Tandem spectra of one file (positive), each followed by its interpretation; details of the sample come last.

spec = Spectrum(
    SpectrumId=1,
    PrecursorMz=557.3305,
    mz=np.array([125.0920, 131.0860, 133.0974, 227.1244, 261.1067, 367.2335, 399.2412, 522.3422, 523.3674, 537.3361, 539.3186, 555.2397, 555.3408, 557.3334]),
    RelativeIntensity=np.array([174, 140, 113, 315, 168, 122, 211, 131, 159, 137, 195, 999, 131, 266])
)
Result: Best ion formula, uncertain: C29H49O10+. Another ion of the same compound would help confirm this. Some main peaks are unassigned, so the spectrum may be mixed. Eluted at 5.1 min.

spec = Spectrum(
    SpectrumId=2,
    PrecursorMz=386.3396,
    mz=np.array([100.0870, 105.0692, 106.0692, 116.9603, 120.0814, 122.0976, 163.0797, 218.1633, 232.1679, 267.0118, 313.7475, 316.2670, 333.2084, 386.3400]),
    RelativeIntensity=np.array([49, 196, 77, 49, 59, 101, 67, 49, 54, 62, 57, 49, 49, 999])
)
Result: Best ion formula, uncertain: C26H44NO+. Eluted at 8.2 min.
Chance of each structure for C26H45NO2 [M+H-H2O]+: 10-hydroxy-N-(2-phenylethyl)octadecanamide, CCCCCCCCC(O)CCCCCCCCC(=O)NCCc1ccccc1 (0.22) | 3-hydroxyoctadecanoyl phenethylamine, CCCCCCCCCCCCCCCC(O)CC(=O)NCCc1ccccc1 (in silico) (0.07) | not listed (0.71)
Assigned peaks: 105.0692 C8H9+ | 120.0814 C8H10N+ | 122.0976 C8H12N+ | 232.1679 C15H22NO+ | 386.3400 C26H44NO+ precursor

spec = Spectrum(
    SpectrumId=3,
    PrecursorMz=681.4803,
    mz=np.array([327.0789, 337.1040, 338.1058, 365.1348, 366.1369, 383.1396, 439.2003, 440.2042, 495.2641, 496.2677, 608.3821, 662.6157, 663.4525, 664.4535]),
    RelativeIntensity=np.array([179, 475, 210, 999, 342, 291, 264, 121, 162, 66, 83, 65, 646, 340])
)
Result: Best ion formula, uncertain: C42H67NO4P+. The selected precursor is its M+1 isotope peak. Eluted at 8.9 min.

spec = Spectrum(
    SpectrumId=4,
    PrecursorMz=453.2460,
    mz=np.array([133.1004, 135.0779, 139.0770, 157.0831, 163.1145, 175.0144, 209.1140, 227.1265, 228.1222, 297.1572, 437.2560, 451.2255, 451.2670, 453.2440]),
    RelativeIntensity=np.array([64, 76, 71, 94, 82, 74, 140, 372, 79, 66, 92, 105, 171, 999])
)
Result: Best ion formula, uncertain: C22H38NaO8+. The call may need more than this one scan. Eluted at 4.7 min.

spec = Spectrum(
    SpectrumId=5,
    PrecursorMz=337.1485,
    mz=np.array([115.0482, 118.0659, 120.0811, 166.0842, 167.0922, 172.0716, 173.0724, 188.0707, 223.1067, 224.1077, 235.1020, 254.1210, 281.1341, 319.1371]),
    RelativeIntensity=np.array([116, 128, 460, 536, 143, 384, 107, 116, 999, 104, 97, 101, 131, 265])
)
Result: Best ion formula, uncertain: C15H21N4O5+. Eluted at 1.3 min.
Chance of each structure for C15H20N4O5 [M+H]+: NCC(=O)NCC(=O)NCC(=O)NC(Cc1ccccc1)C(=O)O (in silico) (0.11) | Asn-Gly-Phe, NC(=O)CC(N)C(=O)NCC(=O)NC(Cc1ccccc1)C(=O)O (0.06) | NCC(=O)NCC(=O)NC(Cc1ccccc1)C(=O)NCC(=O)O (0.05) | not listed (0.78)
Assigned peaks: 115.0482 C4H7N2O2+ | 118.0659 C8H8N+ | 120.0811 C8H10N+ | 166.0842 C9H12NO2+ | 172.0716 C6H10N3O3+ | 188.0707 C11H10NO2+ | 223.1067 C11H15N2O3+ | 235.1020 C7H15N4O5+ | 319.1371 C15H19N4O4+ (H2O lost)

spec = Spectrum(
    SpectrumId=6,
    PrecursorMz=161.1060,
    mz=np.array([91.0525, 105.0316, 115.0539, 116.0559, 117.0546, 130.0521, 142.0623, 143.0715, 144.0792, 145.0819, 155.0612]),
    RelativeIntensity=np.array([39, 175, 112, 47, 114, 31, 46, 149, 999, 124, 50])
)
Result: [M+H]+ of C10H12N2; best candidate, uncertain: Tryptamine, NCCc1c[nH]c2ccccc12. This scan alone may not settle the call. Eluted at 1.5 min.
Chance of each structure for C10H12N2 [M+H]+: Tryptamine, NCCc1c[nH]c2ccccc12 (0.53) | not listed (0.47)
Assigned peaks: 115.0539 C9H7+ (CH6N2 lost) | 144.0792 C10H10N+ (NH3 lost)

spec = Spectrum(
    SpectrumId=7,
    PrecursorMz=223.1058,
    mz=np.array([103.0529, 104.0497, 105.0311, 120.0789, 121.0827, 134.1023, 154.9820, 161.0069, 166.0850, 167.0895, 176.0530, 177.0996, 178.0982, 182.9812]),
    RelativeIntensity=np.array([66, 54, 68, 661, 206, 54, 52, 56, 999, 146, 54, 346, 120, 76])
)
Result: Tentatively Glycyl-phenylalanine, NCC(=O)NC(Cc1ccccc1)C(=O)O or a related isomer (C11H14N2O3, [M+H]+). This scan alone may not settle the call. Eluted at 1.0 min.
Chance of each structure for C11H14N2O3 [M+H]+: Glycyl-phenylalanine, NCC(=O)NC(Cc1ccccc1)C(=O)O (0.54) | not listed (0.46)
Assigned peaks: 103.0529 C8H7+ | 104.0497 C7H6N+ | 105.0311 C7H5O+ | 120.0789 C8H10N+ | 166.0850 C9H12NO2+ (C2H3NO lost) | 177.0996 C10H13N2O+ (CH2O2 lost)

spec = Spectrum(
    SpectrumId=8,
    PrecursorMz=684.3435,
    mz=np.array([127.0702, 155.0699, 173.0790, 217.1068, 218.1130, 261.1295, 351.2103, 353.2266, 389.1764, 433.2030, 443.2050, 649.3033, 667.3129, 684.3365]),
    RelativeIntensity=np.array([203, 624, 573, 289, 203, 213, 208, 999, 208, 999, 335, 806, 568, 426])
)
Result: Ion C30H54NO16+, likely [M+NH4]+ of C30H50O16; structure open. Likely class: Carboxylic acids and derivatives. This scan alone may not settle the call. Eluted at 4.1 min.
Chance of each structure for C30H50O16 [M+NH4]+: O=C(O)CCCCC(=O)OCCOCCOC(=O)CCCCC(=O)OCCOCCOC(=O)CCCCC(=O)OCCOCCO (in silico) (0.13) | not listed (0.87)
Assigned peaks: 155.0699 C8H11O3+ | 173.0790 C8H13O4+ | 217.1068 C10H17O5+ | 261.1295 C12H21O6+ | 351.2103 C27H27+ | 389.1764 C18H29O9+ | 433.2030 C20H33O10+ | 443.2050 C18H35O12+ | 649.3033 C30H49O15+ (H2O + NH3 lost) | 667.3129 C30H51O16+ (NH3 lost) | 684.3365 C30H54NO16+ precursor

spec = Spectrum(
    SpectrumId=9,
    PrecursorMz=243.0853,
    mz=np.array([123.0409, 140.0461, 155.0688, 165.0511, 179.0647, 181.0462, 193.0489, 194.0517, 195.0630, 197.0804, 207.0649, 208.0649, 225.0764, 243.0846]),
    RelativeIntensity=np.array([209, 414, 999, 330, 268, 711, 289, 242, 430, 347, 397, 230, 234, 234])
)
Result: Best ion formula, uncertain: C11H15O6+. Eluted at 1.8 min.

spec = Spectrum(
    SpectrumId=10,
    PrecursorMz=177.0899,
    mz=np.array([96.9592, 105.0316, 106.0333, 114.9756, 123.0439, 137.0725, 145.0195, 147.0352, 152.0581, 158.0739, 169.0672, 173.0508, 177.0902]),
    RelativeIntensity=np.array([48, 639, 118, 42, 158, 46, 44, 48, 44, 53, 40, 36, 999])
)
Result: Best ion formula, uncertain: C11H13O2+. This scan alone may not settle the call. Eluted at 5.3 min.
Assigned peaks: 105.0316 C7H5O+ (C4H8O lost) | 123.0439 C7H7O2+ (C4H6 lost) | 177.0902 C11H13O2+ precursor

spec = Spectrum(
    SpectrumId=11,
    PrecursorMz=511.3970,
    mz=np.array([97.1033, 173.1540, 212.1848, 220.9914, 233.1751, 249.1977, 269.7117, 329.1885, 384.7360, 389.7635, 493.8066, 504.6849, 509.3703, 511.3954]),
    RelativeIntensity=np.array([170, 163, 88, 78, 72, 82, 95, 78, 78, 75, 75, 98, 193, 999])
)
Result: Best ion formula, uncertain: C28H56NaO6+. Another ion of the same compound would help confirm this. Eluted at 8.3 min.

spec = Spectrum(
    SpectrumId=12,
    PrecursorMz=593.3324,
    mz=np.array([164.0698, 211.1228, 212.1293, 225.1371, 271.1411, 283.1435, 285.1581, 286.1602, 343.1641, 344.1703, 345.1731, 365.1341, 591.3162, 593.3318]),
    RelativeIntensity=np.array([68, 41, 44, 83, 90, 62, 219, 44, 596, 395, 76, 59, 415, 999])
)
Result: Ion C33H45N4O6+, likely [M+H]+ of C33H44N4O6; structure open. Likely class: Tetrapyrroles and derivatives. Eluted at 3.5 min.
Chance of each structure for C33H44N4O6 [M+H]+: CCC1=C(C)C(=O)NC1CC1=NC(=Cc2[nH]c(CC3NC(=O)C(CC)C3C)c(C)c2CCC(=O)O)C(CCC(=O)O)=C1C (in silico) (0.12) | CCC=C(C)C(Cc1[nH]c(C=C2N=C(CC3NC(=O)C(C)=C3CC)C(C)=C2CCC(=O)O)c(CCC(=O)O)c1C)NC=O (0.04) | not listed (0.84)
Assigned peaks: 164.0698 C9H10NO2+ | 211.1228 C14H15N2+ | 225.1371 C15H17N2+ | 285.1581 C17H21N2O2+ | 365.1341 C22H21O5+ | 593.3318 C33H45N4O6+ precursor

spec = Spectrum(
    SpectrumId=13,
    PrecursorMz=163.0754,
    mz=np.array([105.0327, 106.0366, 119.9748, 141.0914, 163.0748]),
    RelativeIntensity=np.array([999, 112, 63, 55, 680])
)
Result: Ion C10H11O2+, likely [M+H]+ of C10H10O2; structure open. Eluted at 9.7 min.
Chance of each structure for C10H10O2 [M+H]+: Allyl benzoate, C=CCOC(=O)c1ccccc1 (0.34) | Benzoylacetone, CC(=O)CC(=O)c1ccccc1 (0.10) | 1-(7-methoxycyclohepta-1,3,4,6-tetraen-1-yl)ethanone, COC1=CC=C=CC=C1C(C)=O (0.08) | not listed (0.48)
Assigned peaks: 105.0327 C7H5O+ (C3H6O lost) | 163.0748 C10H11O2+ precursor

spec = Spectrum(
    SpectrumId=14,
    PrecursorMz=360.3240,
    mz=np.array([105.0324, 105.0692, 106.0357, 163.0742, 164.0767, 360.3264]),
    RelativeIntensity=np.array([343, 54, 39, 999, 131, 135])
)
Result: Best ion formula, uncertain: C24H42NO+. This scan alone may not settle the call. Some main peaks are unassigned, so the spectrum may be mixed. Eluted at 8.1 min.

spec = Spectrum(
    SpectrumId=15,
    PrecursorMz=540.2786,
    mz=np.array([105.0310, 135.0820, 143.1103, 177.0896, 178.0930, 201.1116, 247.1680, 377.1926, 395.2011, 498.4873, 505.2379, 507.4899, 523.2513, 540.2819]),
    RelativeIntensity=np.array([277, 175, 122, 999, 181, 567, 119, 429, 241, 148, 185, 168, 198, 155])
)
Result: Ion C27H42NO10+, likely [M+NH4]+ of C27H38O10; structure open. This scan alone may not settle the call. Eluted at 5.7 min.
Assigned peaks: 105.0310 C7H5O+ | 177.0896 C11H13O2+ | 201.1116 C10H17O4+ | 247.1680 C16H23O2+ | 377.1926 C21H29O6+ | 395.2011 C21H31O7+ | 505.2379 C27H37O9+ (H2O + NH3 lost) | 523.2513 C27H39O10+ (NH3 lost) | 540.2819 C27H42NO10+ precursor

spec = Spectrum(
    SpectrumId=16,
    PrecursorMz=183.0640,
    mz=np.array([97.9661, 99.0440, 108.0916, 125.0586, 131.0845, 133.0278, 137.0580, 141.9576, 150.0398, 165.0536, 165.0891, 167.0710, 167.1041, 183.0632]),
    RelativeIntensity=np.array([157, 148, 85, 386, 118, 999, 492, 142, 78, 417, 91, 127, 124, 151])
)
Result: Best ion formula, uncertain: C9H11O4+. Eluted at 1.8 min.
Assigned peaks: 99.0440 C5H7O2+ (C4H4O2 lost) | 125.0586 C7H9O2+ (C2H2O2 lost) | 133.0278 C8H5O2+ (CH6O2 lost) | 137.0580 C8H9O2+ (CH2O2 lost) | 165.0536 C9H9O3+ (H2O lost) | 183.0632 C9H11O4+ precursor

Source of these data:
Sample origin: Homo sapiens
Instrument: maXis
Material: skin swab
Title: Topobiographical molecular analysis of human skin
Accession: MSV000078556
